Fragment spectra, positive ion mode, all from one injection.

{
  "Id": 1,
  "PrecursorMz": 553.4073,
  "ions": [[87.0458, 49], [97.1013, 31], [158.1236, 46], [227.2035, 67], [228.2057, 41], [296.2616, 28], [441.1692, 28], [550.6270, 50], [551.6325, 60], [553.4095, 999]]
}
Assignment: Best ion formula, uncertain: C30H58NaO7+. This scan alone may not settle the call. It comes off at 527 s.

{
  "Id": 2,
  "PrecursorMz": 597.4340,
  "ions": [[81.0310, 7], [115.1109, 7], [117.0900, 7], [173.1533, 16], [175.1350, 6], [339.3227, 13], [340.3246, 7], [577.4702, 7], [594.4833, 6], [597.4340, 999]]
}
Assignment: Best ion formula, uncertain: C32H62NaO8+. This ion alone may not settle the call. It comes off at 524 s.

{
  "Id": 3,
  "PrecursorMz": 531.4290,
  "ions": [[87.0448, 150, "C4H7O2+"], [101.0995, 197], [117.0930, 163], [171.1385, 523, "C10H19O2+"], [175.1330, 119, "C9H19O3+"], [199.1687, 701, "C12H23O2+"], [227.2003, 999, "C14H27O2+"], [228.2035, 235], [255.2313, 764, "C16H31O2+"], [311.2978, 125]]
}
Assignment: Best ion formula, uncertain: C30H59O7+. This scan alone may not settle the call. Confidence 0.87. It comes off at 530 s.

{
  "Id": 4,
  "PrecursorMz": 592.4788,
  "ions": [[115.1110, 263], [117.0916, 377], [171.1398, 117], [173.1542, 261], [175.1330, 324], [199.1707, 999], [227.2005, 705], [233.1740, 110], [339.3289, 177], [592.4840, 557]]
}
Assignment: Fragments with one fitting formula: 173.1542 C10H21O2+, 117.0916 C6H13O2+. It comes off at 524 s.

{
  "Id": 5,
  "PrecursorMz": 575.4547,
  "ions": [[171.1379, 334, "C10H19O2+"], [172.1408, 98], [175.1332, 71, "C9H19O3+"], [199.1688, 760, "C12H23O2+"], [200.1757, 111], [227.2011, 999, "C14H27O2+"], [228.2052, 78], [255.2323, 571, "C16H31O2+"], [256.2321, 78], [573.3613, 106]]
}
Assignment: Tentatively CCCCCCCCCCCC(=O)OCCOCCOCCOCCOCCOC(=O)CCCCCCCCC or a related isomer (C32H62O8, [M+H]+). Likely class: Glycerolipids. Confidence 0.68. It comes off at 526 s.
Ranked candidates for C32H62O8 [M+H]+: CCCCCCCCCCCC(=O)OCCOCCOCCOCCOCCOC(=O)CCCCCCCCC 0.68; other 0.32

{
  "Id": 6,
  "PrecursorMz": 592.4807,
  "ions": [[115.1123, 291, "C7H15O+"], [117.0903, 543, "C6H13O2+"], [171.1387, 446, "C10H19O2+"], [173.1534, 360, "C10H21O2+"], [175.1331, 317, "C9H19O3+"], [199.1682, 870, "C12H23O2+"], [227.2021, 999], [255.2331, 722], [310.3083, 295, "C20H40NO+"], [592.4760, 859, "precursor"]]
}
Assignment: Best ion formula, uncertain: C32H66NO8+. This scan alone may not settle the call. Confidence 0.70. It comes off at 526 s.

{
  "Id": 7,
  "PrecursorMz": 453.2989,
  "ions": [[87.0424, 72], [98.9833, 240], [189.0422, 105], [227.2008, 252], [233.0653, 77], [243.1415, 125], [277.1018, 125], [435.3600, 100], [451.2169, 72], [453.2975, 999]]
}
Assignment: No annotation. It comes off at 531 s.

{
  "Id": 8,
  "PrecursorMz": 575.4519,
  "ions": [[171.1386, 503, "C10H19O2+"], [172.1381, 102], [199.1696, 987, "C12H23O2+"], [200.1736, 239], [227.1993, 999, "C14H27O2+"], [228.2044, 178], [255.2313, 840, "C16H31O2+"], [256.2386, 77], [311.2903, 69], [573.3687, 78]]
}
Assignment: Best ion formula, uncertain: C32H63O8+. Confidence 0.64. It comes off at 525 s.
Ranked candidates for C32H62O8 [M+H]+: CCCCCCCCCCCCCC(=O)OCCOCCOCCOCCOCCOC(=O)CCCCCCC (in silico) 0.16; other 0.84

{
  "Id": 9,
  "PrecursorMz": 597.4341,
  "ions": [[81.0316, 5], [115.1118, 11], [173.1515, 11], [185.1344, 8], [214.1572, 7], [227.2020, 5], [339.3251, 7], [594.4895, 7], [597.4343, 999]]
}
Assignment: Best ion formula, uncertain: C32H62NaO8+. This ion alone may not settle the call. It comes off at 524 s.

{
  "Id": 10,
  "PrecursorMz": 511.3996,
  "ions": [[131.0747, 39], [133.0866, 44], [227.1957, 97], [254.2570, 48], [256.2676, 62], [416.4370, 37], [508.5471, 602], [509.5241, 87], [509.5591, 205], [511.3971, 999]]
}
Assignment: Best ion formula, uncertain: C28H56NaO6+. This scan alone may not settle the call. It comes off at 523 s.

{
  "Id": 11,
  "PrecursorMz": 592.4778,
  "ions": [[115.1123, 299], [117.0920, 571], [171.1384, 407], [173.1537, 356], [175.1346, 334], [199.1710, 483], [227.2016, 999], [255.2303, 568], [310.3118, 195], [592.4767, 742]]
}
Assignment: Best ion formula, uncertain: C32H66NO8+. This scan alone may not settle the call. It comes off at 526 s.

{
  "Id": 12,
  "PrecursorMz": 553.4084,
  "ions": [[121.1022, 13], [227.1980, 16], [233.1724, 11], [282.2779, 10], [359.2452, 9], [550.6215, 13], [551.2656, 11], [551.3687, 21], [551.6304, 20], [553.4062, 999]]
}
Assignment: Best ion formula, uncertain: C30H58NaO7+. This scan alone may not settle the call. It comes off at 528 s.

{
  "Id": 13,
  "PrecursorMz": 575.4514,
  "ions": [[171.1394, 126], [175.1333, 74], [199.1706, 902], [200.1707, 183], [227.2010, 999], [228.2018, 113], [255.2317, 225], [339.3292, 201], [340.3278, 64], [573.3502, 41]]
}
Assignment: Best ion formula, uncertain: C32H63O8+. This scan alone may not settle the call. It comes off at 524 s.

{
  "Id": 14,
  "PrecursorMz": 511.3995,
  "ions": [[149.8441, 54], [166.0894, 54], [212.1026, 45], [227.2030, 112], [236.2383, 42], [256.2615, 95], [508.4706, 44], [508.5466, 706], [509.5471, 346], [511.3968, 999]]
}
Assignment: Best ion formula, uncertain: C28H56NaO6+. This scan alone may not settle the call. Some main peaks are unassigned, so the spectrum may be mixed. It comes off at 524 s.

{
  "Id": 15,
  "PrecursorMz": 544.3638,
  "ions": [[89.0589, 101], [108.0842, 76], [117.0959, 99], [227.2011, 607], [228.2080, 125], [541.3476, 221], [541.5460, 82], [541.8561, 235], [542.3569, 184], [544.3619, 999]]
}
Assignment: Fragments with one fitting formula: 89.0589 C4H9O2+. It comes off at 523 s.

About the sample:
Organism or sample type: Homo sapiens
Acquired on: maXis impact HD
Sample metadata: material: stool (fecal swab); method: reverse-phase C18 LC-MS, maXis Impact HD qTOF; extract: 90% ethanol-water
Dataset: American Gut Phase 1 - Metabolomics
Accession: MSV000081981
